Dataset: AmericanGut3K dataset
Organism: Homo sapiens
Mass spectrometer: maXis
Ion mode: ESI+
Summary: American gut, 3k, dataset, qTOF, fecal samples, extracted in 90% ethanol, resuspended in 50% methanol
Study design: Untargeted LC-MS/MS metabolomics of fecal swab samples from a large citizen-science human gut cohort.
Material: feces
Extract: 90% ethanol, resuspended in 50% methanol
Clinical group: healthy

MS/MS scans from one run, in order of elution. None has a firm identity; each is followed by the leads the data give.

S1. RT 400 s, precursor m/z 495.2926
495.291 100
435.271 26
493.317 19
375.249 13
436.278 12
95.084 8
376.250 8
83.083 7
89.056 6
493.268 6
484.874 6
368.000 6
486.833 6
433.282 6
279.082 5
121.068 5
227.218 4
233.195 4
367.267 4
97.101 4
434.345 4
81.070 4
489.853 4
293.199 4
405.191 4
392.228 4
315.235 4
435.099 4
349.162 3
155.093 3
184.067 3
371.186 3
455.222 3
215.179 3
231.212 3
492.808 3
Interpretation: Best ion formula, uncertain: C25H44NaO8+.

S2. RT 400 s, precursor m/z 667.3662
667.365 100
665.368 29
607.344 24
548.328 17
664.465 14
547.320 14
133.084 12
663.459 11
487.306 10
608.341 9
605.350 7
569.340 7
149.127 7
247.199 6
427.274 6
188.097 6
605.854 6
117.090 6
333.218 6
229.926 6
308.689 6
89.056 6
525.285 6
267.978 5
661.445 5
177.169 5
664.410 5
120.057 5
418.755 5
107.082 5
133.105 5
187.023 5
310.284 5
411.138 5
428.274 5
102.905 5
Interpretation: Neutral losses: C2H4O2 to 607.344.

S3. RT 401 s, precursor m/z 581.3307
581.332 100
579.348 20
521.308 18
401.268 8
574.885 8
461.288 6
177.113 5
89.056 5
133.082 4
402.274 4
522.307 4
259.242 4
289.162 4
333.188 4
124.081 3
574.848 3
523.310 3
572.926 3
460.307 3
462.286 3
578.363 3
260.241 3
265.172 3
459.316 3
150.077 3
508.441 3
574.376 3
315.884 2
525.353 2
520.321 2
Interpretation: Best ion formula, uncertain: C31H49O10+. A better scan would help confirm this.

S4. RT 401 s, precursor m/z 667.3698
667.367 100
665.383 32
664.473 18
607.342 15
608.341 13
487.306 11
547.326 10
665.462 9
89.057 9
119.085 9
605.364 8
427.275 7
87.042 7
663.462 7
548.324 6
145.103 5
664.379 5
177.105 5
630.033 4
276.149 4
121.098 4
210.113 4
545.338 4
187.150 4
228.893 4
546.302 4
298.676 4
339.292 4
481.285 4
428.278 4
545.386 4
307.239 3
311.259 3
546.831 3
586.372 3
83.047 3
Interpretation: Neutral losses: C6H12O6 to 487.306. Low-mass fragments fit 119.085 C9H11+.

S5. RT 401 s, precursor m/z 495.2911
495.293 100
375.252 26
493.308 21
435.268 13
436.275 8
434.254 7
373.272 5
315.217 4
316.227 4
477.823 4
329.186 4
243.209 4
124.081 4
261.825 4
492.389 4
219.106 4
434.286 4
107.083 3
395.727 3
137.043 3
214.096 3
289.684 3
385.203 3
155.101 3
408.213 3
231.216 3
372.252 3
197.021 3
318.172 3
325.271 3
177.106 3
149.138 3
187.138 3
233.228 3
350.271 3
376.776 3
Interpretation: Best ion formula, uncertain: C25H44NaO8+. A better scan would help confirm this.

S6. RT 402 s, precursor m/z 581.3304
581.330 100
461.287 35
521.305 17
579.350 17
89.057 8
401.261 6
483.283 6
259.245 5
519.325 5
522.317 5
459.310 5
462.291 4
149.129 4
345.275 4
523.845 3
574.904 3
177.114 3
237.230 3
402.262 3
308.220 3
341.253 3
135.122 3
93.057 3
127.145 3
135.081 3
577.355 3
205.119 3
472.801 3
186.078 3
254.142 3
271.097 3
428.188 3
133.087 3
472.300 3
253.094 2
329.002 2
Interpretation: Best ion formula, uncertain: C31H49O10+. A better scan would help confirm this.

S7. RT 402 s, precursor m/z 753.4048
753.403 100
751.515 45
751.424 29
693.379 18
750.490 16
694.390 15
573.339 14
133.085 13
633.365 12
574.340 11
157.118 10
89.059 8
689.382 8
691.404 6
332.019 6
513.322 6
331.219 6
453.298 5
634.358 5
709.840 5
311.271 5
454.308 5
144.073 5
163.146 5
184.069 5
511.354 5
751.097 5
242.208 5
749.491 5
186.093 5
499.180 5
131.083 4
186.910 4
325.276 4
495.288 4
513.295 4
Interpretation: Neutral losses: C2H4O2 to 693.379, C6H12O6 to 573.339. Low-mass fragments fit 89.059 C4H9O2+.

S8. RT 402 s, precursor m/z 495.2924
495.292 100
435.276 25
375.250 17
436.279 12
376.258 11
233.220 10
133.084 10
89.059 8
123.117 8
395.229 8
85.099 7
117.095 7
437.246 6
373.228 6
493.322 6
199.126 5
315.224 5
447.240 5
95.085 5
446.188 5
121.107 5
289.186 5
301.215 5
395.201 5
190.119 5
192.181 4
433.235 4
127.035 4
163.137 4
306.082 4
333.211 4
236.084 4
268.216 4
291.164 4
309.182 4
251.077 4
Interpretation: Best ion formula, uncertain: C25H44NaO8+. A better scan would help confirm this.

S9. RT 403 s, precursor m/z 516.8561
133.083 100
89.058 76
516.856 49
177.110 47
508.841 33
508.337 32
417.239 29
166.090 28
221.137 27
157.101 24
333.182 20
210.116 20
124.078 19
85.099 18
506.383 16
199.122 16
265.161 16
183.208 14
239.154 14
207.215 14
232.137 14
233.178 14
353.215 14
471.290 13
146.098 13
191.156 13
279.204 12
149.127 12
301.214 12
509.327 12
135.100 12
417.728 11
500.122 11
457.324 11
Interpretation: Low-mass fragments fit 157.101 C12H13+, 149.127 C6H17N2O2+.

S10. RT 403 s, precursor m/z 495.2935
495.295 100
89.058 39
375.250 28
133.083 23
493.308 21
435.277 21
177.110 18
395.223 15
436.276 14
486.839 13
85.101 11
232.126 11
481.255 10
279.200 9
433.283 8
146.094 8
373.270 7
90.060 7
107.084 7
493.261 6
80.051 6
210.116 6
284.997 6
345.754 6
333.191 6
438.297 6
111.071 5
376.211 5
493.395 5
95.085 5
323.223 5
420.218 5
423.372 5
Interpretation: Best ion formula, uncertain: C25H44NaO8+. A better scan would help confirm this.

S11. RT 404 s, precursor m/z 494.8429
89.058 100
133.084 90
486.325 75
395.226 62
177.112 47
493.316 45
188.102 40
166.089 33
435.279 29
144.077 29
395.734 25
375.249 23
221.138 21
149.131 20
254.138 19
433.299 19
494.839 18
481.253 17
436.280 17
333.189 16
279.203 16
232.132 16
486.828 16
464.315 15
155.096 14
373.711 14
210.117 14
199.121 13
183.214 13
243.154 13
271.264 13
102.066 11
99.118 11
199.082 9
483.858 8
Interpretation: Low-mass fragments fit 102.066 C3H8N3O+, 99.118 C7H15+.

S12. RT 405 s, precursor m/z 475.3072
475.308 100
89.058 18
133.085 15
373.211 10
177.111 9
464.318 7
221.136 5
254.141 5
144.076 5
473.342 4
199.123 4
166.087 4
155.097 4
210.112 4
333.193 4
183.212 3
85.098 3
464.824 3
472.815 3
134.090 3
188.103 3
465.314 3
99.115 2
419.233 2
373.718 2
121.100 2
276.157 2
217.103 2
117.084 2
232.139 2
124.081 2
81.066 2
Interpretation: Low-mass fragments fit 144.076 C5H10N3O2+, 121.100 C9H13+.

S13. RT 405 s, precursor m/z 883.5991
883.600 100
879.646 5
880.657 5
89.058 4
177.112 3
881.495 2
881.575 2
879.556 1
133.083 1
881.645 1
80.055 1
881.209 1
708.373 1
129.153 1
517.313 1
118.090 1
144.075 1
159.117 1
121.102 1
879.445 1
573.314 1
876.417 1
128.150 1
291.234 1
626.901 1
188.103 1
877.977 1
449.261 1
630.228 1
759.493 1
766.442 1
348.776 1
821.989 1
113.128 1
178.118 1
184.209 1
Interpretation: Best ion formula, uncertain: C43H88NaO16+. Another ion of the same compound would help confirm this.

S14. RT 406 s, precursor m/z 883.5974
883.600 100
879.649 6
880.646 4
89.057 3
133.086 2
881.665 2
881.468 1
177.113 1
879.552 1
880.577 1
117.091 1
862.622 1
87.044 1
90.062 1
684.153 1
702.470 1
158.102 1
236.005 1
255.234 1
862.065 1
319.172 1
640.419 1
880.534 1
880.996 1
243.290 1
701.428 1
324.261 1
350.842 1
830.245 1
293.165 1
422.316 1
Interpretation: Best ion formula, uncertain: C43H88NaO16+. Another ion of the same compound would help confirm this.

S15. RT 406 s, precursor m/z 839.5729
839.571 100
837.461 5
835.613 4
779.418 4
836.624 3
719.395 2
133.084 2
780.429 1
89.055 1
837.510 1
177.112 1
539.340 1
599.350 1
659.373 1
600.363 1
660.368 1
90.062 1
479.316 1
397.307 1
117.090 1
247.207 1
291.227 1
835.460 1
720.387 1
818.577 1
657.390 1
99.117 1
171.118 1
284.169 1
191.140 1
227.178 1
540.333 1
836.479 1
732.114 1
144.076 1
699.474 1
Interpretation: Best ion formula, uncertain: C41H84NaO15+. Another ion of the same compound would help confirm this.

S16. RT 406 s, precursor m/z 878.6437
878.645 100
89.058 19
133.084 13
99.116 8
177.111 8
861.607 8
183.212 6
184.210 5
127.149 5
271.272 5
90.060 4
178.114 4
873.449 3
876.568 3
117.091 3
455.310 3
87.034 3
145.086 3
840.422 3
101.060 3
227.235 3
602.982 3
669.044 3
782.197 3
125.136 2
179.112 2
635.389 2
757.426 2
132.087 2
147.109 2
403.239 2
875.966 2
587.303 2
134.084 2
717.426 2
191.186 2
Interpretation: Best ion formula, uncertain: C43H92NO16+. A better scan would help confirm this.
